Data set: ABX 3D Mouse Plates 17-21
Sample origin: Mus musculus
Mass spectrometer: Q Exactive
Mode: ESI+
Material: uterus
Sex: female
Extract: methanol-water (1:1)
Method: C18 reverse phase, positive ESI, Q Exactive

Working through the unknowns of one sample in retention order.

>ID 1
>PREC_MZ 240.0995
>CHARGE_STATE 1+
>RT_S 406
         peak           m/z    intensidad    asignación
            1       86.0966            53     C5H12N+
            2       95.0852             2      C7H11+
            3       99.0444             2     C5H7O2+
            4      124.9999            47    C2H6O4P+
            5      171.1176             3
            6      173.1323             3
            7      181.0262            40   C5H10O5P+
            8      240.0996           100   precursor
ID: Tentatively C[N+](C)(C)CCOP(=O)(O)OCCC=O or a related isomer (C8H19NO5P, [M]+). Likely class: Organic phosphoric acids and derivatives.
Possible structures (probability): Glycero-3-phosphocholine, C[N+](C)(C)CCOP(=O)([O-])OCC(O)CO as [M+H-H2O]+, p=30%; C[N+](C)(C)CCOP(=O)(O)OCCC=O as [M]+, p=21%; C[N+](C)(C)CCOP(=O)([O-])OCC1CO1 as [M+H]+, p=6%; 2-oxopropyl 2-(trimethylazaniumyl)ethyl phosphate, CC(=O)COP(=O)([O-])OCC[N+](C)(C)C as [M]+, p=6%; not listed, p=37%

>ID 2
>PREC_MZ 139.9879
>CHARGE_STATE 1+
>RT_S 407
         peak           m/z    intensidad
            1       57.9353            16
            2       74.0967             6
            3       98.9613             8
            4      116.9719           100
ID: Reads as inorganic or metal-containing ion. A better scan would help confirm this.

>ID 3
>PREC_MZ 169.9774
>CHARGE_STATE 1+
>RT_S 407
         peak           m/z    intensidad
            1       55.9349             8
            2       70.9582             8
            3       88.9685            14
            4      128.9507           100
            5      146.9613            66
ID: Reads as inorganic or metal-containing ion.

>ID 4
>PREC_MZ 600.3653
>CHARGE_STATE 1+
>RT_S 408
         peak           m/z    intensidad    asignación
            1       56.0187             5
            2       59.8929             5
            3       79.0545            11       C6H7+
            4       81.0339             8      C5H5O+
            5       86.0965            30     C5H12N+
            6      107.0858             6      C8H11+
            7      109.0646             8      C7H9O+
            8      129.0542             9     C6H9O3+
            9      137.0599            57     C8H9O2+
           10      146.9821            43  C2H5NaO4P+
           11      211.0965           100   C11H15O4+
           12      237.1145             8
           13      294.1137             7
           14      390.2756            13
           15      417.2985            31
           16      541.2891            38 C26H47NaO8P+
ID: Ion formula probably C29H56NNaO8P+. This ion alone may not settle the call.

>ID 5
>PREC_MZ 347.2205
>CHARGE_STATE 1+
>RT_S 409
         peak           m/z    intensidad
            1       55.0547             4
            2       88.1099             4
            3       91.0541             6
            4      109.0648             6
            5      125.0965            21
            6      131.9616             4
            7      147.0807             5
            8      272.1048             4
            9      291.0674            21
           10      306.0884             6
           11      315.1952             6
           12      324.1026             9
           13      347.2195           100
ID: Ion formula probably C19H32NaO4+. A better scan would help confirm this.

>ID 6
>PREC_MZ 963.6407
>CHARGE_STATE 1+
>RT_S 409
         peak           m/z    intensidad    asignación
            1       62.0605            29     C2H8NO+
            2      184.0734             6  C5H15NO4P+
            3      310.3093             7   C20H40NO+
            4      341.3046           100   C21H41O3+
            5      342.3095             5
            6      438.6959             4
            7      464.3180            23
            8      482.3250            19
ID: Ion formula probably C46H97N2O14P2+. Likely class: Glycerophospholipids.

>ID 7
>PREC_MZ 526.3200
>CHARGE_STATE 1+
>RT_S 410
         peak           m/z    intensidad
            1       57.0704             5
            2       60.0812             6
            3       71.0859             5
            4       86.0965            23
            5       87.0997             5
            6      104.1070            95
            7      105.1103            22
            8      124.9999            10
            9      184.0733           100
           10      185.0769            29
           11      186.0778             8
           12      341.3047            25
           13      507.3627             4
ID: Small ions: 104.1070 C5H14NO+, 86.0965 C5H12N+, 71.0859 C5H11+, 60.0812 C3H10N+, 57.0704 C4H9+. Possible markers: 104.1070 (choline).

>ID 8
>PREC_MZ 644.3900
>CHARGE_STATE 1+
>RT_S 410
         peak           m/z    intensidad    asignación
            1       86.0965            44     C5H12N+
            2      104.1066             7    C5H14NO+
            3      125.0002             7
            4      139.0659             5
            5      146.9818            27  C2H5NaO4P+
            6      173.0862             4
            7      184.0734           100
            8      186.9719             5
            9      190.1200             5 C10H17NNaO+
           10      255.9341             5
           11      461.2815            15
           12      509.6140             6
           13      632.5937             5
ID: Ion formula probably C31H60NNaO9P+.

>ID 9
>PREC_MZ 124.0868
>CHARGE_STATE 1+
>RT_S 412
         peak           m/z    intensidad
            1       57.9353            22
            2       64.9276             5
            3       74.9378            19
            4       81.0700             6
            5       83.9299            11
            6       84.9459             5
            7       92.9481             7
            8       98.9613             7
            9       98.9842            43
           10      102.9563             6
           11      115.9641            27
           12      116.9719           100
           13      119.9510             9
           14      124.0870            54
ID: Reads as inorganic or metal-containing ion.

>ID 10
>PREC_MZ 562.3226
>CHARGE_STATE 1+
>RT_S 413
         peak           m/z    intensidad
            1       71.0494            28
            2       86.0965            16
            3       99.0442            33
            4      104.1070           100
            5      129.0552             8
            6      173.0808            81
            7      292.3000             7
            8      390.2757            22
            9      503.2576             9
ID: Formula candidates: C27H48NO11+ 0.68. If C27H48NO11+: fragment formulas: 292.3000 C20H38N+, 173.0808 C8H13O4+, 129.0552 C6H9O3+, 99.0442 C5H7O2+, 71.0494 C4H7O+.

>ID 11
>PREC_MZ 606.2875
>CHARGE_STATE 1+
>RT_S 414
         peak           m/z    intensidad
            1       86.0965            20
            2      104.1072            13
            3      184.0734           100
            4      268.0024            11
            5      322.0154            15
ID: Small ions: 104.1072 C5H14NO+, 86.0965 C5H12N+.

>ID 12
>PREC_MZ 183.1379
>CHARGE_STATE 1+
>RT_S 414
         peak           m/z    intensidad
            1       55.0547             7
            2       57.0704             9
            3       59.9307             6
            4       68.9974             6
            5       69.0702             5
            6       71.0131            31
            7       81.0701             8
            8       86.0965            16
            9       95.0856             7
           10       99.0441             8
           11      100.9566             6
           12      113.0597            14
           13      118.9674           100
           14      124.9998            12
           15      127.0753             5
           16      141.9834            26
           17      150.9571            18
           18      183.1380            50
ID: Small ions: 113.0597 C6H9O2+, 99.0441 C5H7O2+, 95.0856 C7H11+, 81.0701 C6H9+, 71.0131 C3H3O2+, 57.0704 C4H9+, 55.0547 C4H7+.

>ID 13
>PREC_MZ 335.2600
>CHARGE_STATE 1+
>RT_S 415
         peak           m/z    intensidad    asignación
            1       57.0339            23      C3H5O+
            2       67.0546            61       C5H7+
            3       69.0701            13       C5H9+
            4       71.0859            13      C5H11+
            5       79.0546            26       C6H7+
            6       81.0700            76       C6H9+
            7       93.0699            48       C7H9+
            8       95.0855            62      C7H11+
            9      107.0855            29      C8H11+
           10      109.1012            52      C8H13+
           11      121.1013            25      C9H13+
           12      133.1012            24     C10H13+
           13      135.1167            23     C10H15+
           14      145.1010            15     C11H13+
           15      149.1326            27     C11H17+
           16      173.1322            14     C13H17+
           17      303.2318            35   C20H31O2+
           18      335.2574           100   precursor
ID: Tentatively the lipid MG 18:3 (C21H36O4, [M+H-H2O]+).

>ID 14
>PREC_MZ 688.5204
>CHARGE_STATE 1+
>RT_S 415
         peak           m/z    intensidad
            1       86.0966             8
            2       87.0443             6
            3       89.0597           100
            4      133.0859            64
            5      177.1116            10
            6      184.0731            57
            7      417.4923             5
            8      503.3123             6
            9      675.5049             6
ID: Small ions: 133.0859 C6H13O3+, 89.0597 C4H9O2+, 87.0443 C4H7O2+, 86.0966 C5H12N+. Possible markers: 133.0859 (polyethylene glycol unit), 89.0597 (polyethylene glycol unit).

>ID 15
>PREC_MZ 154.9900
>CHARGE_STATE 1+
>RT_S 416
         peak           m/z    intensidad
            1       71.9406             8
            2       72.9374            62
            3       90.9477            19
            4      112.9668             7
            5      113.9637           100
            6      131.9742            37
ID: Reads as inorganic or metal-containing ion.

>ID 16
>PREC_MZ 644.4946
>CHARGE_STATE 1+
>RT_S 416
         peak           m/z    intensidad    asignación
            1       87.0441             5     C4H7O2+
            2       89.0598           100     C4H9O2+
            3      133.0858            61    C6H13O3+
            4      177.1116            20    C8H17O4+
            5      184.0734             7
            6      459.2816             4  C20H43O11+
ID: Likely formula C32H66O11 ([M+NH4]+, ion C32H70NO11+).
Possible structures for C32H66O11 [M+NH4]+ (probability): CCCCCCCCCCCCOCCOCCOCCOCCOCCOCCOCCOCCOCCOCCO, p=37%; CC(C)CC(C)CC(CC(C)C)OCCOCCOCCOCCOCCOCCOCCOCCOCCOCCO, p=6%; CCCCCCCCCCC(C)OCCOCCOCCOCCOCCOCCOCCOCCOCCOCCO (in silico), p=4%; not listed, p=53%

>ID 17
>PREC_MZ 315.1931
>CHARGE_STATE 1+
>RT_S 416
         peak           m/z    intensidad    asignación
            1       70.0198             5
            2       81.0188             5
            3       93.0702             6       C7H9+
            4      105.0699             7       C8H9+
            5      117.0695            11       C9H9+
            6      117.8887             5
            7      129.0702             7      C10H9+
            8      131.0855             6     C10H11+
            9      143.0858            12     C11H11+
           10      157.1009             6     C12H13+
           11      165.0893             5  C8H14NaO2+
           12      169.1017             6     C13H13+
           13      229.9359             7
           14      231.1403             6
           15      241.1954            10     C18H25+
           16      265.1965             7
           17      283.2054            12
           18      315.1935           100   precursor
ID: Ion formula probably C18H28NaO3+. This ion alone may not settle the call.

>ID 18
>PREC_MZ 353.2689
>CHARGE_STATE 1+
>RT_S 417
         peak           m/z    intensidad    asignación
            1       67.0546            36       C5H7+
            2       81.0700            55       C6H9+
            3       93.0699            27       C7H9+
            4       95.0855            52      C7H11+
            5      107.0855            28      C8H11+
            6      109.1013            35      C8H13+
            7      121.1010            30      C9H13+
            8      123.1169            24      C9H15+
            9      131.0856            19     C10H11+
           10      133.1012            14     C10H13+
           11      135.1168            38     C10H15+
           12      149.1326            26     C11H17+
           13      159.1170            14     C12H15+
           14      163.1478            16     C12H19+
           15      173.1326            25     C13H17+
           16      243.2106            23     C18H27+
           17      261.2210           100    C18H29O+
           18      353.2687            44   precursor
ID: Tentatively the lipid MG 18:3 (C21H36O4, [M+H]+).

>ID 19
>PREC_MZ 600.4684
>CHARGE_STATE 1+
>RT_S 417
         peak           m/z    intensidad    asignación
            1       87.0441             5     C4H7O2+
            2       89.0598           100     C4H9O2+
            3      133.0859            61    C6H13O3+
            4      177.1123            17    C8H17O4+
            5      415.2529            12  C18H39O10+
ID: Likely Polidocanol, CCCCCCCCCCCCOCCOCCOCCOCCOCCOCCOCCOCCOCCO or a close isomer (C30H62O10, [M+NH4]+). Likely class: Organooxygen compounds.
Possible structures for C30H62O10 [M+NH4]+ (probability): Polidocanol, CCCCCCCCCCCCOCCOCCOCCOCCOCCOCCOCCOCCOCCO, p=86%; not listed, p=14%

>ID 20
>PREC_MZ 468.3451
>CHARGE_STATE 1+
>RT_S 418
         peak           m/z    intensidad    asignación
            1       57.0340            10      C3H5O+
            2       57.0704            16       C4H9+
            3       62.0605           100     C2H8NO+
            4       71.0858            22      C5H11+
            5       75.0443            50     C3H7O2+
            6       85.1013            16      C6H13+
            7       89.0597            32
            8       98.9841            20      H4O4P+
            9      133.0862            19
           10      142.0268             9   C2H9NO4P+
           11      155.0109            10    C3H8O5P+
           12      173.0210             9   C3H10O6P+
           13      283.1754            11
           14      295.3181            19
           15      313.3275             5
           16      327.3258            12   C21H43O2+
           17      425.3018            17  C21H46O6P+
ID: Likely the lipid LPE O-18:0 (C23H50NO6P, [M+H]+).

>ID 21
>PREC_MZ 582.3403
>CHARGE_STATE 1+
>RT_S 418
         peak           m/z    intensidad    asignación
            1       57.0704            27       C4H9+
            2       71.0858            25      C5H11+
            3       81.0700             5       C6H9+
            4       85.1013            17      C6H13+
            5       95.0856            20      C7H11+
            6       97.1014             6      C7H13+
            7      101.0235            34     C4H5O3+
            8      109.1012             9      C8H13+
            9      123.1169             5      C9H15+
           10      142.0265            45   C2H9NO4P+
           11      155.0104            25    C3H8O5P+
           12      175.0600            21    C7H11O5+
           13      229.9362            12
           14      241.9726             5
           15      285.9619            34
           16      341.3046            61   C21H41O3+
           17      441.3208           100   C25H45O6+
           18      442.3239             6
ID: Tentatively the lipid PE 22:1;O2 (C27H52NO10P, [M+H]+).

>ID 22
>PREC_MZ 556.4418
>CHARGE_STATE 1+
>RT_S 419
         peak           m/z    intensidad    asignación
            1       89.0598           100     C4H9O2+
            2      133.0859            63    C6H13O3+
            3      177.1122            20    C8H17O4+
            4      371.2281            26   C16H35O9+
ID: Likely Octaethylene glycol monododecyl ether, CCCCCCCCCCCCOCCOCCOCCOCCOCCOCCOCCOCCO or a close isomer (C28H58O9, [M+NH4]+).
Possible structures for C28H58O9 [M+NH4]+ (probability): Octaethylene glycol monododecyl ether, CCCCCCCCCCCCOCCOCCOCCOCCOCCOCCOCCOCCO, p=75%; not listed, p=25%

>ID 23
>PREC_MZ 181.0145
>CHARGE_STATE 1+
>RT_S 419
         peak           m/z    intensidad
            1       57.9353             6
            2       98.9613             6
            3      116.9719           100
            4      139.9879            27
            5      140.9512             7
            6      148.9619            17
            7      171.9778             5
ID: Reads as inorganic or metal-containing ion.

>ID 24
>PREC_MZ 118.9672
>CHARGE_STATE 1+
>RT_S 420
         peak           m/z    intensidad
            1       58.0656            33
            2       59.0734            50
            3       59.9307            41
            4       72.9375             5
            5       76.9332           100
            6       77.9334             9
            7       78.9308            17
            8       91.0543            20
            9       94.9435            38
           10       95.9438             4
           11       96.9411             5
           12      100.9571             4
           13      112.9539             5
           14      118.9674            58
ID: Reads as inorganic or metal-containing ion.

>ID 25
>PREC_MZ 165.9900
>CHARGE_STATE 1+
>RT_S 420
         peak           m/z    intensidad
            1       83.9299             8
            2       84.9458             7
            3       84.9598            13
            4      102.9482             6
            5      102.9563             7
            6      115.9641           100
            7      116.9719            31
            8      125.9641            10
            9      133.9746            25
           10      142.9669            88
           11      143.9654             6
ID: Reads as inorganic or metal-containing ion.
